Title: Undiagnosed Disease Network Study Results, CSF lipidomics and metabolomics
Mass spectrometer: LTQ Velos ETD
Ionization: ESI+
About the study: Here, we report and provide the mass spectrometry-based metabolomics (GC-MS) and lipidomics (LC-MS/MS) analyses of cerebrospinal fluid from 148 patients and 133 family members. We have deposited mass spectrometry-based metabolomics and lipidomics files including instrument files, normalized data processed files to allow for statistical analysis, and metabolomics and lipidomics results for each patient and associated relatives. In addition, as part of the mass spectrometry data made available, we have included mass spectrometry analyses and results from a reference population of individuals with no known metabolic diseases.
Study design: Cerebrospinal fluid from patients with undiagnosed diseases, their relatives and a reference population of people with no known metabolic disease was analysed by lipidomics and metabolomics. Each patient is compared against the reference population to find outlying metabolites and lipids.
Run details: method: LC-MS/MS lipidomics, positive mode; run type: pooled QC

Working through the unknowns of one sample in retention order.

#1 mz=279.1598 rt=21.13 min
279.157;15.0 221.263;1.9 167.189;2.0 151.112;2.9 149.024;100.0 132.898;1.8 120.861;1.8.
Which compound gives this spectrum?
Tentatively Dibutyl phthalate, CCCCOC(=O)c1ccccc1C(=O)OCCCC or a related isomer (C16H22O4, [M+H]+). Class: Benzene and substituted derivatives.
Chance of each structure for C16H22O4 [M+H]+: 0.52 Dibutyl phthalate, CCCCOC(=O)c1ccccc1C(=O)OCCCC | 0.06 Diisobutyl phthalate, CC(C)COC(=O)c1ccccc1C(=O)OCC(C)C | 0.04 Octyl hydrogen phthalate, CCCCCCCCOC(=O)c1ccccc1C(=O)O | 0.38 none of these
Fragment ions: m/z 149.024 C8H5O3+ | m/z 279.157 C16H23O4+ precursor

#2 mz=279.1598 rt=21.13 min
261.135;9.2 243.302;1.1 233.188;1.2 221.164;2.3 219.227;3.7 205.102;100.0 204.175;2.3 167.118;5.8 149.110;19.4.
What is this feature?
Tentative composition C16H23O4+.

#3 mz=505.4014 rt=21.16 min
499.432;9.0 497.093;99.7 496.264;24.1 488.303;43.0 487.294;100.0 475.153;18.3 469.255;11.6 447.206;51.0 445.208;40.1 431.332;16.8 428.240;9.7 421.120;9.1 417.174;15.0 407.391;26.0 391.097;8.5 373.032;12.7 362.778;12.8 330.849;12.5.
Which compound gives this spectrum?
Tentative composition C30H53N2O4+. A better scan would help confirm this.

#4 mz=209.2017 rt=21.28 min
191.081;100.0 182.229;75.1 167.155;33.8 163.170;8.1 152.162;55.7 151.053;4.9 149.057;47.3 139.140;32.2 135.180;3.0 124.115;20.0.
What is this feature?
Composition C13H25N2+; not identified further. A better scan would help confirm this.

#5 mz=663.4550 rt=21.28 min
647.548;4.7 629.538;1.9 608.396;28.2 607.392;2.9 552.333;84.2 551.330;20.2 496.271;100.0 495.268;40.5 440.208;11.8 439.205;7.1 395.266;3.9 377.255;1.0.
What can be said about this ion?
Likely Tris(2,4-di-tert-butylphenyl)phosphate, CC(C)(C)c1ccc(OP(=O)(Oc2ccc(C(C)(C)C)cc2C(C)(C)C)Oc2ccc(C(C)(C)C)cc2C(C)(C)C)c(C(C)(C)C)c1 (C42H63O4P, [M+H]+).

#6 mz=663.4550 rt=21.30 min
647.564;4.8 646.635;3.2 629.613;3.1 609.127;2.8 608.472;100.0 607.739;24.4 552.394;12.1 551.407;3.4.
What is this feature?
Composition C42H64O4P+; not identified further. A better scan would help confirm this. Much of the strong signal is not assigned to this ion.

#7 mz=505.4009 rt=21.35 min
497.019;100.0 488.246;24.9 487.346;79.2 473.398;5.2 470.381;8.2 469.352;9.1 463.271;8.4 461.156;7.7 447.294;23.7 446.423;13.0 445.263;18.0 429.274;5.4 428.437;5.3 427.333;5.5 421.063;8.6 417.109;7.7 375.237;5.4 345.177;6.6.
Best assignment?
Tentative composition C30H53N2O4+. A better scan would help confirm this.

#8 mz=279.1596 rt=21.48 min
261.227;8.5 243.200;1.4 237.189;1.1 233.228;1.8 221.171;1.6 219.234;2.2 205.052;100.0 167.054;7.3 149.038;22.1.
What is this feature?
Composition C16H23O4+; not identified further. A better scan would help confirm this. Much of the strong signal is not assigned to this ion.

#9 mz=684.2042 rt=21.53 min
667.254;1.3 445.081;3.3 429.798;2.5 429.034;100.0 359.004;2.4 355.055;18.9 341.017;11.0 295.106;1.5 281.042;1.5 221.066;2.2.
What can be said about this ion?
Reads as siloxane background ion. A better scan would help confirm this.

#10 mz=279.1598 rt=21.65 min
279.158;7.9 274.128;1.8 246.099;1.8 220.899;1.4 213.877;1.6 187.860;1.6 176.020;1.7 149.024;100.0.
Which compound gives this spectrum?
Likely formula C16H22O4 ([M+H]+, ion C16H23O4+).
Chance of each structure for C16H22O4 [M+H]+: 0.35 Dibutyl phthalate, CCCCOC(=O)c1ccccc1C(=O)OCCCC | 0.08 Diisobutyl phthalate, CC(C)COC(=O)c1ccccc1C(=O)OCC(C)C | 0.06 Octyl hydrogen phthalate, CCCCCCCCOC(=O)c1ccccc1C(=O)O | 0.51 none of these
Fragment ions: m/z 149.024 C8H5O3+ | m/z 279.158 C16H23O4+ precursor

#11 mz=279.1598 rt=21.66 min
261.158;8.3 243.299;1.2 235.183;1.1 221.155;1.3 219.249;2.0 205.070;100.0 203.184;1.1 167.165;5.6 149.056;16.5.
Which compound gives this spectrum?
Composition C16H23O4+; not identified further. A better scan would help confirm this. Much of the strong signal is not assigned to this ion.

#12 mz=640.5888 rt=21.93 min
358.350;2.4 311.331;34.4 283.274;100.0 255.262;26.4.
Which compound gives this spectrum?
Tentative composition C39H78NO5+. Much of the strong signal is not assigned to this ion.

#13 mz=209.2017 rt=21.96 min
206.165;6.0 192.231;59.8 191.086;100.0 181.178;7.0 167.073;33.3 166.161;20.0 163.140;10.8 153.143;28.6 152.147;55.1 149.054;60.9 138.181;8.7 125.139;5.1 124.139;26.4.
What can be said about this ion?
Composition C13H25N2+; not identified further. A better scan would help confirm this.

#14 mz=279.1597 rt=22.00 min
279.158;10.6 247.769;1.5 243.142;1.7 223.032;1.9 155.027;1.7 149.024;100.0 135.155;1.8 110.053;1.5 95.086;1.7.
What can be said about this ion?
Tentatively Dibutyl phthalate, CCCCOC(=O)c1ccccc1C(=O)OCCCC or a related isomer (C16H22O4, [M+H]+). Class: Benzene and substituted derivatives.
Chance of each structure for C16H22O4 [M+H]+: 0.52 Dibutyl phthalate, CCCCOC(=O)c1ccccc1C(=O)OCCCC | 0.07 Diisobutyl phthalate, CC(C)COC(=O)c1ccccc1C(=O)OCC(C)C | 0.05 Octyl hydrogen phthalate, CCCCCCCCOC(=O)c1ccccc1C(=O)O | 0.36 none of these
Fragment ions: m/z 149.024 C8H5O3+ | m/z 279.158 C16H23O4+ precursor

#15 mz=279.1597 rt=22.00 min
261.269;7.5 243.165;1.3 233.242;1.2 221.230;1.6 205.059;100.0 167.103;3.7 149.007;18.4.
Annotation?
Composition C16H23O4+; not identified further. A better scan would help confirm this. Much of the strong signal is not assigned to this ion.

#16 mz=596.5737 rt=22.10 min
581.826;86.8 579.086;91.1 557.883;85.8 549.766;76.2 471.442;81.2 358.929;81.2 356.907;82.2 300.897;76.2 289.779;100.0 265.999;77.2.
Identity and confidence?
Reads as inorganic or metal-containing ion.

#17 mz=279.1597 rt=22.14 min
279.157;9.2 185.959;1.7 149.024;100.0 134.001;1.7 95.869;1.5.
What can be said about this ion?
Likely formula C16H22O4 ([M+H]+, ion C16H23O4+).
Chance of each structure for C16H22O4 [M+H]+: 0.30 Dibutyl phthalate, CCCCOC(=O)c1ccccc1C(=O)OCCCC | 0.07 Diisobutyl phthalate, CC(C)COC(=O)c1ccccc1C(=O)OCC(C)C | 0.07 Octyl hydrogen phthalate, CCCCCCCCOC(=O)c1ccccc1C(=O)O | 0.56 none of these
Fragment ions: m/z 149.024 C8H5O3+ | m/z 279.157 C16H23O4+ precursor

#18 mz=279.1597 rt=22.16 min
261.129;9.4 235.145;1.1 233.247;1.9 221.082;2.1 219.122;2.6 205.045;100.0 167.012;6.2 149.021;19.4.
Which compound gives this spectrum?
Composition C16H23O4+; not identified further. A better scan would help confirm this. Much of the strong signal is not assigned to this ion.

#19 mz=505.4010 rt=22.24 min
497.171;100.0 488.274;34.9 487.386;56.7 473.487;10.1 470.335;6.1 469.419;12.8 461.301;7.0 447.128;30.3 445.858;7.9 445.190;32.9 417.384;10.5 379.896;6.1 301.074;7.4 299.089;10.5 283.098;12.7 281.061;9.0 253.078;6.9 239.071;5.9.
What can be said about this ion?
Tentative composition C30H53N2O4+. A better scan would help confirm this.

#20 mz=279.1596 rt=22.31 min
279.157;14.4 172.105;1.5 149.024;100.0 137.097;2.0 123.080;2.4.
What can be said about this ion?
Likely formula C16H22O4 ([M+H]+, ion C16H23O4+).
Chance of each structure for C16H22O4 [M+H]+: 0.30 Dibutyl phthalate, CCCCOC(=O)c1ccccc1C(=O)OCCCC | 0.06 Octyl hydrogen phthalate, CCCCCCCCOC(=O)c1ccccc1C(=O)O | 0.04 Diisobutyl phthalate, CC(C)COC(=O)c1ccccc1C(=O)OCC(C)C | 0.60 none of these
Fragment ions: m/z 149.024 C8H5O3+ | m/z 279.157 C16H23O4+ precursor

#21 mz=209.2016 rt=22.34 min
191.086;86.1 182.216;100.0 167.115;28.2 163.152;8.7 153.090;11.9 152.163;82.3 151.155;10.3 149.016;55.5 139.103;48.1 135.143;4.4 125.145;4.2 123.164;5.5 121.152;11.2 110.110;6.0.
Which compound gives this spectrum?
Composition C13H25N2+; not identified further. A better scan would help confirm this.

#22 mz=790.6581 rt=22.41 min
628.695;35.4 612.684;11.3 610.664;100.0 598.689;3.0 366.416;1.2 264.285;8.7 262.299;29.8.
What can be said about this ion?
Tentative composition C48H88NO7+. A better scan would help confirm this.

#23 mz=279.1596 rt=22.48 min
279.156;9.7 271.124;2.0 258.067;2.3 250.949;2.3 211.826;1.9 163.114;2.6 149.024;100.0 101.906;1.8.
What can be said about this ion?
Likely formula C16H22O4 ([M+H]+, ion C16H23O4+). Class: Benzene and substituted derivatives.
Chance of each structure for C16H22O4 [M+H]+: 0.30 Diisobutyl phthalate, CC(C)COC(=O)c1ccccc1C(=O)OCC(C)C | 0.07 Dibutyl phthalate, CCCCOC(=O)c1ccccc1C(=O)OCCCC | 0.07 Octyl hydrogen phthalate, CCCCCCCCOC(=O)c1ccccc1C(=O)O | 0.56 none of these
Fragment ions: m/z 149.024 C8H5O3+

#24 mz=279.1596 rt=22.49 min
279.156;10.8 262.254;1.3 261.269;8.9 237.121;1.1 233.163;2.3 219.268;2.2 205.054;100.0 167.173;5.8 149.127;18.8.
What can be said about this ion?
Composition C16H23O4+; not identified further. A better scan would help confirm this. Much of the strong signal is not assigned to this ion.

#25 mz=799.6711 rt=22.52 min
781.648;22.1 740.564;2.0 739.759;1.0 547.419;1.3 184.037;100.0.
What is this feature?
Likely formula C46H91N2O6P ([M+H]+, ion C46H92N2O6P+). A better scan would help confirm this.
Fragment ions: m/z 184.037 C4H11NO5P+
